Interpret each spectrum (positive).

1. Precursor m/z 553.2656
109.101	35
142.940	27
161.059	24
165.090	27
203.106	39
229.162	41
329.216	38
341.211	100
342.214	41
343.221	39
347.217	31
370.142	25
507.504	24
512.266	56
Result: Small ions: 109.101 C8H13+. Formula: undetermined. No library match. Retention 300 s.

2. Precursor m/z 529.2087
80.947	4
213.974	7
243.009	5	C11H8NaO3S+
262.961	6
285.183	7	C19H25O2+
337.182	7	C19H29O3S+ loss of C5H5N4NaO3
369.800	6
374.074	8
374.116	51	C18H20N3O4S+ loss of C6H14NNaO2
375.116	12	C22H19N2O2S+ loss of C2H15N2NaO4
400.090	21
404.119	6
427.142	7	C21H23N4O4S+ loss of C3H11NaO2
529.209	100	C24H34N4NaO6S+ (precursor)
Result: C24H34N4NaO6S+; most likely C24H34N4O6S as [M+Na]+. No structure assigned. Retention 281 s.
Candidates for C24H34N4O6S [M+Na]+, with the chance of each: Hydroxy Glimepiride, CCC1=C(C)CN(C(=O)NCCc2ccc(S(=O)(=O)NC(=O)NC3CCC(CO)CC3)cc2)C1=O 38%; CCC1=C(C)CN(C(=O)NCCc2cccc(S(=O)(=O)NC(=O)NC3CCC(CO)CC3)c2)C1=O (in silico) 3%; CCC1=C(C)CN(C(=O)NCCc2cccc(S(=O)(=O)NC(=O)NC3CCC(C)CC3O)c2)C1=O (in silico) 3%; other 56%

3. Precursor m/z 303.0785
181.065	19	C13H9O+ loss of C4H7ClO2
182.072	22	C13H10O+•
217.041	100	C13H10ClO+ loss of C4H6O2
218.044	12
219.039	23
303.075	9	C17H16ClO3+ (precursor)
Result: Tentative composition C17H16ClO3+. Retention 323 s.
Candidates for C17H17ClO4 [M+H-H2O]+, with the chance of each: Fenirofibrate, CC(C)(Oc1ccc(C(O)c2ccc(Cl)cc2)cc1)C(=O)O 30%; other 70%

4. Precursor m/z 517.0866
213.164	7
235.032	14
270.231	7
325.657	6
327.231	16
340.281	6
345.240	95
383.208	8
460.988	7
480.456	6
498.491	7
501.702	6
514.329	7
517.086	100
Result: The ion is C23H23ClNaO10+. Another ion of the same compound would help confirm this. Retention 304 s.

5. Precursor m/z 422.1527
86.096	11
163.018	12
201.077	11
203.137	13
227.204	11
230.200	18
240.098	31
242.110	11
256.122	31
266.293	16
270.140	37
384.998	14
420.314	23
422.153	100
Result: Tentative composition C20H25FN3O4S+. A better scan would help confirm this. Retention 394 s.

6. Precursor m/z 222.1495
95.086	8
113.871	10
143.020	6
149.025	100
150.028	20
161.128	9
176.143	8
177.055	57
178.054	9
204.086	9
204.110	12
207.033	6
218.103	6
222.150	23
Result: Formula: undetermined. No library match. Retention 330 s.

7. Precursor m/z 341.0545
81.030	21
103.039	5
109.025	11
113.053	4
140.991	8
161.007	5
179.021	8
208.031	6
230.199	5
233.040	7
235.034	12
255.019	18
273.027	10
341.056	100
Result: Tentative composition C17H15ClNaO4+. A better scan would help confirm this. Retention 369 s.

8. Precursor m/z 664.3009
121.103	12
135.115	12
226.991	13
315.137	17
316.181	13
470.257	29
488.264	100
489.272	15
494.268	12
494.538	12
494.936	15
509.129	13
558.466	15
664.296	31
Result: Formula: undetermined. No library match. Retention 296 s.

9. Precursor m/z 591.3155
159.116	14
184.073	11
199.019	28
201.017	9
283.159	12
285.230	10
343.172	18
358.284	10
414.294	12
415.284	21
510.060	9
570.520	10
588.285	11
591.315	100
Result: Mass differences fit C6H8O6 to 415.284. Formula: undetermined. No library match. Retention 295 s.

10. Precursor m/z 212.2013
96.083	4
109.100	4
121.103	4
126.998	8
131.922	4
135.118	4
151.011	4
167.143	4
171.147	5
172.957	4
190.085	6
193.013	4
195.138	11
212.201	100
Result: Tentative composition C13H26NO+. A better scan would help confirm this. Retention 340 s.

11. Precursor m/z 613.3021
129.106	20
211.088	29
225.102	16	C14H13N2O+
241.137	15
267.111	28
299.144	20
301.154	15	C17H21N2O3+
313.155	44	C18H21N2O3+
315.155	26	C14H23N2O6+
448.199	18	C26H28N2O5+•
596.272	36	C35H38N3O6+ loss of NH3
597.264	35
605.844	16
613.300	100	C35H41N4O6+ (precursor)
Result: Tentative composition C35H41N4O6+. Retention 312 s.
Candidates for C35H40N4O6 [M+H]+, with the chance of each: C=CC1=C(C)C(=Cc2[nH]c(Cc3[nH]c(C=C4NC(=O)C(C)=C4C=C)c(C)c3CCC(=O)OC)c(CCC(=O)OC)c2C)NC1=O 38%; C=CC1=C(C)C(=O)NC1=Cc1[nH]c(Cc2[nH]c(C=C3NC(=O)C(C)=C3C=C)c(C)c2CC(C)C(=O)O)c(CC(C)C(=O)O)c1C 6%; C=CC1=C(C)C(=Cc2[nH]c(Cc3[nH]c(C=C4NC(=O)C(C=C)=C4C)c(C)c3CCC(=O)OC)c(CCC(=O)OC)c2C)NC1=O 5%; other 51%

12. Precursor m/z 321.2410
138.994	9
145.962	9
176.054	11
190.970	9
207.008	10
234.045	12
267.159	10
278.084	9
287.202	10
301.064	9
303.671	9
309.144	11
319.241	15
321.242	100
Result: Tentative composition C20H33O3+. A better scan would help confirm this. Retention 504 s.

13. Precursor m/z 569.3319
81.069	12	C6H9+
121.102	10
133.101	11	C10H13+
135.118	7
159.029	6	C6H7O5+
159.115	6
161.131	6
164.152	6
175.150	5
187.147	6	C14H19+
215.175	9
248.176	6
357.278	100	C24H37O2+
358.280	18
Result: Tentatively CC(CCC(=O)O)C1CCC2C3C(O)CC4CC(OC5OC(C(=O)O)C(O)C(O)C5O)CCC4(C)C3CCC12C or a related isomer (C30H48O10, [M+H]+). Class: Steroids and steroid derivatives. Retention 289 s.

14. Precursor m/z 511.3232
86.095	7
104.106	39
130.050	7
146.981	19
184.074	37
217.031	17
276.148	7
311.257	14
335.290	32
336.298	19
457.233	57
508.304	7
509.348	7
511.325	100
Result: Mass differences fit C6H8O6 to 335.290. Small ions: 130.050 C5H8NO3+. Formula: undetermined. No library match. Retention 403 s.

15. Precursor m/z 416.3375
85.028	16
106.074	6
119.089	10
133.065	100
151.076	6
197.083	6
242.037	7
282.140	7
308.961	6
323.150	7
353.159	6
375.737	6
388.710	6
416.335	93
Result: Small ions: 85.028 C4H5O2+. Formula candidates: C23H46NO5+, score 0.13. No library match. Retention 406 s.

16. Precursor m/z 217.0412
149.014	3
152.059	8
153.068	6
154.073	3
155.079	2
181.064	48	C13H9O+ loss of HCl
182.073	50	C13H10O+•
183.072	4
215.026	2
217.041	100	C13H10ClO+ (precursor)
Result: Tentative composition C13H10ClO+. A better scan would help confirm this. Retention 322 s.

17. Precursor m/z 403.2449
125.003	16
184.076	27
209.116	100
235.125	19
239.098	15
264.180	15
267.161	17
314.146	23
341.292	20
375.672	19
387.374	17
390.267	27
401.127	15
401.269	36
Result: Formula: undetermined. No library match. Retention 504 s.

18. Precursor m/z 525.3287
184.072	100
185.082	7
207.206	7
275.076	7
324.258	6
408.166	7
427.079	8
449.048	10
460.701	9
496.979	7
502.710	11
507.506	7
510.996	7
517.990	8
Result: Formula: undetermined. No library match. Retention 284 s.

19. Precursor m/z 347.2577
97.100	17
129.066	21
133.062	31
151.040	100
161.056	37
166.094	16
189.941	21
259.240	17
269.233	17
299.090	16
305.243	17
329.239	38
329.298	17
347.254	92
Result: Small ions: 129.066 C5H9N2O2+. Formula: undetermined. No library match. Retention 486 s.

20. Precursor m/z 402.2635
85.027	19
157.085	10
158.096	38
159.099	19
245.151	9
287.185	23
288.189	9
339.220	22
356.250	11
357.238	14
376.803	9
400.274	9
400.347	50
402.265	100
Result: Small ions: 158.096 C11H12N+, 157.085 C8H13O3+. Formula: undetermined. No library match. Retention 470 s.

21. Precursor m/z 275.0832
81.071	5
121.027	32	C7H5O2+ loss of C9H11Cl
138.994	88	C7H4ClO+ loss of C9H12O
140.991	12
233.036	100	C13H10ClO2+ loss of C3H6
234.041	12
235.037	11
275.083	40	C16H16ClO2+ (precursor)
Result: Tentatively (4-chlorophenyl)-(4-propan-2-yloxyphenyl)methanone, CC(C)Oc1ccc(C(=O)c2ccc(Cl)cc2)cc1 or a related isomer (C16H15ClO2, [M+H]+). Class: Benzene and substituted derivatives. Retention 470 s.
Candidates for C16H15ClO2 [M+H]+, with the chance of each: (4-chlorophenyl)-(4-propan-2-yloxyphenyl)methanone, CC(C)Oc1ccc(C(=O)c2ccc(Cl)cc2)cc1 32%; (3-chlorophenyl)-(4-propan-2-yloxyphenyl)methanone, CC(C)Oc1ccc(C(=O)c2cccc(Cl)c2)cc1 15%; (2-chlorophenyl)-(4-propan-2-yloxyphenyl)methanone, CC(C)Oc1ccc(C(=O)c2ccccc2Cl)cc1 12%; other 41%

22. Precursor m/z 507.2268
126.091	100	C7H12NO+
152.070	27	C8H10NO2+
167.018	25
188.070	19	C11H10NO2+
229.121	19	C15H17O2+
237.001	17
266.093	17
268.029	16
330.195	29	C22H24N3+ loss of C2H11NO6S
335.112	21
347.193	17	C14H27N4O6+ loss of C10H8S
352.135	95	C21H22NO2S+ loss of C3H13N3O4
353.136	38
378.099	22	C18H20NO6S+ loss of C6H15N3
Result: Tentative composition C24H35N4O6S+. Retention 282 s.
Candidates for C24H34N4O6S [M+H]+, with the chance of each: Hydroxy Glimepiride, CCC1=C(C)CN(C(=O)NCCc2ccc(S(=O)(=O)NC(=O)NC3CCC(CO)CC3)cc2)C1=O 31%; CCC1=C(C)CN(C(=O)NCCc2cccc(S(=O)(=O)NC(=O)NC3CCC(C)(O)CC3)c2)C1=O (in silico) 3%; other 66%

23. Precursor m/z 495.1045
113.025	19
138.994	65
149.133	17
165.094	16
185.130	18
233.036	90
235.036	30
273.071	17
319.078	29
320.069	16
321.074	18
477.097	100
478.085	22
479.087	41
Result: The ion is C23H24ClO10+. A better scan would help confirm this. Retention 297 s.

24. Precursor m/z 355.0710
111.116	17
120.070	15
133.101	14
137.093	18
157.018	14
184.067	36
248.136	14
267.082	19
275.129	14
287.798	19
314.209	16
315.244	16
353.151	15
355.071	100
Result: The ion is C18H17ClNaO4+. Another ion of the same compound would help confirm this. Much of the strong signal is not assigned to this ion. Retention 449 s.

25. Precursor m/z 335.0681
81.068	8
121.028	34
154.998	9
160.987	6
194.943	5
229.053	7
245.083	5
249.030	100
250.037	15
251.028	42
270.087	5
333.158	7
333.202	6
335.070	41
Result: Tentative composition C17H16ClO5+. Retention 313 s.

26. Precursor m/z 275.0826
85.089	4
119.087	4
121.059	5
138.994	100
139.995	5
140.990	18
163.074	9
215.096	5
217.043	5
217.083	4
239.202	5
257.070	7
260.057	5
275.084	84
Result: Formula candidates: C15H16O3P+, score 0.63. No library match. Retention 358 s.

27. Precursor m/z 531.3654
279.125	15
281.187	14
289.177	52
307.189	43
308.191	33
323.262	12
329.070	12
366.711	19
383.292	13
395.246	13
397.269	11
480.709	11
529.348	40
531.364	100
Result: Tentative composition C30H52NaO6+. Retention 502 s.

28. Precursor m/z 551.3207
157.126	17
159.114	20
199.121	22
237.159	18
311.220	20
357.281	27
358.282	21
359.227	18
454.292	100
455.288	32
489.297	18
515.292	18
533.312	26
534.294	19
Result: The ion is C30H47O9+. Another ion of the same compound would help confirm this. Much of the strong signal is not assigned to this ion. Retention 289 s.

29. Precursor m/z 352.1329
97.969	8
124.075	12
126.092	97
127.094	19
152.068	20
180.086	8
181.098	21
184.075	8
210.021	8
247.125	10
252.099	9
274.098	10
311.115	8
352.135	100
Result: Small ions: 124.075 C7H10NO+. Formula: undetermined. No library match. Retention 397 s.

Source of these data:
Species: Homo sapiens
Mass spectrometer: maXis 4G
Preparation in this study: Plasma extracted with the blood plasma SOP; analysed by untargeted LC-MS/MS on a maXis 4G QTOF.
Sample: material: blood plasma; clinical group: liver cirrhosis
Title: Nobel twin study blood plasma
